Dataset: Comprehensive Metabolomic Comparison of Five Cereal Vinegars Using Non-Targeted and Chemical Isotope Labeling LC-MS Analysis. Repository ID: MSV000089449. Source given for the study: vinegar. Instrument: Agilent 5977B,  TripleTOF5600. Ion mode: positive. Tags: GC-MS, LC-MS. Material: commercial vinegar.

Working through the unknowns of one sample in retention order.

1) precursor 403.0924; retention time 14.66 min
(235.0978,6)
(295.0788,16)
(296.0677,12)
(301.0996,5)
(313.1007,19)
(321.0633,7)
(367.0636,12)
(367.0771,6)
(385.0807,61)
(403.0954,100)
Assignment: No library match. Formula candidates: C17H20N2NaO6S+ (79% of fragment height).

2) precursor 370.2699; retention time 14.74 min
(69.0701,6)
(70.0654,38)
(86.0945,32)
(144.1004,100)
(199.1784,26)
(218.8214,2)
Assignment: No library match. Formula: undetermined. Small ions: 70.0654 C4H8N+, 69.0701 C5H9+.

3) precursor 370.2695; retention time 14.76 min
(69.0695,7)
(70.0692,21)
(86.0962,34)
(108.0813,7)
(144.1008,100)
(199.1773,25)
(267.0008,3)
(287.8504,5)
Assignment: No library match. Formula: undetermined. Small ions: 108.0813 C7H10N+, 86.0962 C5H12N+, 69.0695 C5H9+.

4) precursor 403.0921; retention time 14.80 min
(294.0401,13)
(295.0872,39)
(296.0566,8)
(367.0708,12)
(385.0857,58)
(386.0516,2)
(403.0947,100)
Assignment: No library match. Formula candidates: C12H24N2O9PS+ (94% of fragment height). Neutral losses: 2 H2O to 367.0708.

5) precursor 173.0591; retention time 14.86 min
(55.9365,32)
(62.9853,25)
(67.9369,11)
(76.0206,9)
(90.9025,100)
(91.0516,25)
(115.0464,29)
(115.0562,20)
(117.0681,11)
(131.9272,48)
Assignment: The ion is C11H9O2+. This scan alone may not settle the call. Much of the strong signal is not assigned to this ion.

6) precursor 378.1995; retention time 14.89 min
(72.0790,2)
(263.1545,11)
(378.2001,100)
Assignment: Best ion formula, uncertain: C17H29N3NaO5+. Another ion of the same compound would help confirm this.

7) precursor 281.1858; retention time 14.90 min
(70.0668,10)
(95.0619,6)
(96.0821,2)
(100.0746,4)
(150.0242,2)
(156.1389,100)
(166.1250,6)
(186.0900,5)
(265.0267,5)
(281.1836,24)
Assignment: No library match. Formula candidates: C15H25N2O3+ (40% of fragment height).

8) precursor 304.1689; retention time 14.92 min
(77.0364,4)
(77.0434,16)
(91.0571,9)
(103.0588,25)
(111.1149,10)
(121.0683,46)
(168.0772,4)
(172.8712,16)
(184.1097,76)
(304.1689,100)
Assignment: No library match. Formula candidates: C13H26N3O3S+ (63% of fragment height).

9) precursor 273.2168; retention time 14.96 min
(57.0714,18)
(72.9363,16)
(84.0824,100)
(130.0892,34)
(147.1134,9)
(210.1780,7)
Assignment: Best ion formula, uncertain: C14H29N2O3+. This scan alone may not settle the call. Much of the strong signal is not assigned to this ion.

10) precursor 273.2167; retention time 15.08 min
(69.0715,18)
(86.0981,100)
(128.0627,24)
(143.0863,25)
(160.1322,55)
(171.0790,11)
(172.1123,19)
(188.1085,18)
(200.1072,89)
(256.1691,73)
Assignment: The ion is C14H29N2O3+. This scan alone may not settle the call. Much of the strong signal is not assigned to this ion.

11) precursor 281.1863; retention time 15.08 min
(69.0716,4)
(70.0677,15)
(88.0756,5) "C4H10NO+"
(97.0655,6) "C6H9O+"
(136.1122,5) "C9H14N+"
(138.1281,6) "C9H16N+"
(156.1378,100) "C9H18NO+"
(166.1238,5) "C10H16NO+"
(248.9924,4)
(281.1855,26) "C15H25N2O3+ precursor"
Assignment: Best ion formula, uncertain: C15H25N2O3+. The call may need more than this one scan.
Candidates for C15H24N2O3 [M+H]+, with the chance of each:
- COc1cc(CCC(=O)NCCCCCN)ccc1O (in silico) (10%)
- other (90%)

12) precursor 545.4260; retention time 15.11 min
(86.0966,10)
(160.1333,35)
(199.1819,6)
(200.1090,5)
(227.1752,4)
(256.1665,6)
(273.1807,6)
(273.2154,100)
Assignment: The ion is C28H57N4O6+.

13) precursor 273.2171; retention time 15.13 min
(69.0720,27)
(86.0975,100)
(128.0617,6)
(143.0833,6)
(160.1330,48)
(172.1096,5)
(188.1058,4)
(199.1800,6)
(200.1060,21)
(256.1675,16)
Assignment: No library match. Formula candidates: C14H29N2O3+ (50% of fragment height). Small ions: 86.0975 C5H12N+.

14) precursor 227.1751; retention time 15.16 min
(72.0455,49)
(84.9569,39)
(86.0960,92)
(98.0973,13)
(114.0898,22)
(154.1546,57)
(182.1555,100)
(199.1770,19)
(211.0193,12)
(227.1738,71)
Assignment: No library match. Formula: undetermined. Small ions: 98.0973 C6H12N+, 86.0960 C5H12N+, 72.0455 C3H6NO+.

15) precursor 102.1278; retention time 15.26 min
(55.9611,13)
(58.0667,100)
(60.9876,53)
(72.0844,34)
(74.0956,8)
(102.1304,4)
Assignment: Best ion formula, uncertain: C6H16N+. The call may need more than this one scan. Much of the strong signal is not assigned to this ion.

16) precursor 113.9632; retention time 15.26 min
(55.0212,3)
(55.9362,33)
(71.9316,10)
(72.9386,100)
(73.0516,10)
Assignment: Likely inorganic or metal-containing ion.

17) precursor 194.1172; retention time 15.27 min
(58.0694,16)
(59.0718,7)
(77.0411,46)
(79.0582,14)
(95.0543,10)
(107.0505,100) "C7H7O+ (loss of C4H9NO)"
(134.8953,20)
(135.0435,94) "C8H7O2+ (loss of C3H9N)"
(166.0694,10)
(194.1153,14)
Assignment: Best ion formula, uncertain: C11H16NO2+. Another ion of the same compound would help confirm this.

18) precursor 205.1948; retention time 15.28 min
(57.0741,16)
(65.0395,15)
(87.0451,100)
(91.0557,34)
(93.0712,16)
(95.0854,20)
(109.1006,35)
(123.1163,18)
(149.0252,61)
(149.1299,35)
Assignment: Best ion formula, uncertain: C15H25+. The call may need more than this one scan. Much of the strong signal is not assigned to this ion.

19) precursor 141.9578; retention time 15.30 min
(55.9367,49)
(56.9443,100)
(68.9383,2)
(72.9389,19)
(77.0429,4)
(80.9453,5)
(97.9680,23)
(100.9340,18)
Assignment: Likely inorganic or metal-containing ion.

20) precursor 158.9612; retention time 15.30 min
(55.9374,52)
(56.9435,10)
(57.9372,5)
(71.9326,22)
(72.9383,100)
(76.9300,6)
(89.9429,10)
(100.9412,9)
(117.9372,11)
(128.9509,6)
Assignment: Likely inorganic or metal-containing ion.

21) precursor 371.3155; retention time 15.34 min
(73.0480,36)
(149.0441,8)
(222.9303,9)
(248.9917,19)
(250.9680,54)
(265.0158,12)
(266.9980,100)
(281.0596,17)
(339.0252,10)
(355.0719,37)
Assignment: Likely siloxane background ion.

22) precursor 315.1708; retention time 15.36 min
(70.0674,11)
(119.0725,22) "C8H9N+•"
(131.0500,12) "C9H7O+"
(153.1023,21) "C8H13N2O+"
(172.1144,16)
(181.0958,12)
(190.1223,100) "C12H16NO+"
(224.1160,8)
(287.1761,8) "C17H23N2O2+ (loss of CO)"
(315.1697,73) "C18H23N2O3+ precursor"
Assignment: Likely formula C18H22N2O3 ([M+H]+, ion C18H23N2O3+).

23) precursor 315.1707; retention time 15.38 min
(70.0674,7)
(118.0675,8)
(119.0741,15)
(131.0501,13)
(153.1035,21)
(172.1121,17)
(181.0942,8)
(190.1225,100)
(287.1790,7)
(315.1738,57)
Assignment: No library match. Formula: undetermined. Small ions: 172.1121 C12H14N+, 153.1035 C8H13N2O+.

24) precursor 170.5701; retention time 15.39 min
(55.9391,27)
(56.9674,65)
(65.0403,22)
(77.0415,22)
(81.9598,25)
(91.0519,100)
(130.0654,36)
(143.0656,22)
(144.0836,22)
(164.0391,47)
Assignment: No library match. Formula: undetermined.

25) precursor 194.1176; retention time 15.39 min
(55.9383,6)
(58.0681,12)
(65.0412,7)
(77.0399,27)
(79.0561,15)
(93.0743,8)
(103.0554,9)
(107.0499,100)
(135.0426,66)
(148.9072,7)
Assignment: Best ion formula, uncertain: C11H16NO2+. Another ion of the same compound would help confirm this.

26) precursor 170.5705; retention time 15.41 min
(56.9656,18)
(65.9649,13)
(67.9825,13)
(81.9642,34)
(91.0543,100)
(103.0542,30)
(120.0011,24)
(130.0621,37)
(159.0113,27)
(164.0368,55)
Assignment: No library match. Formula: undetermined.

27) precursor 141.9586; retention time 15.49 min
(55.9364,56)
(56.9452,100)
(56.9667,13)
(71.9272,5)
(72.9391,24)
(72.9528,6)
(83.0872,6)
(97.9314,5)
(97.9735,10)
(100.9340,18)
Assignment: Likely inorganic or metal-containing ion.

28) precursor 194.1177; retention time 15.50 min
(51.0242,10)
(58.0686,18)
(65.0402,7)
(72.9385,8)
(77.0390,37) "C6H5+"
(91.0568,11)
(107.0503,74) "C7H7O+ (loss of C4H9NO)"
(134.8900,26)
(135.0432,100) "C8H7O2+ (loss of C3H9N)"
(194.1162,10) "C11H16NO2+ precursor"
Assignment: Best ion formula, uncertain: C11H16NO2+. Another ion of the same compound would help confirm this.

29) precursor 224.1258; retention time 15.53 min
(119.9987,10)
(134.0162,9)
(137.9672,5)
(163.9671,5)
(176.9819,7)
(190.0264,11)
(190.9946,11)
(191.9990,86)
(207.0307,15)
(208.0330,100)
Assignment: Best ion formula, uncertain: C10H19NNaO3+. Another ion of the same compound would help confirm this. Much of the strong signal is not assigned to this ion.

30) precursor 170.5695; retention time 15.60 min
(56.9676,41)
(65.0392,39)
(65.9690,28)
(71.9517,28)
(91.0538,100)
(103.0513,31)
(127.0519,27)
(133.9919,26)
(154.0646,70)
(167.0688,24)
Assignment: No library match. Formula: undetermined.
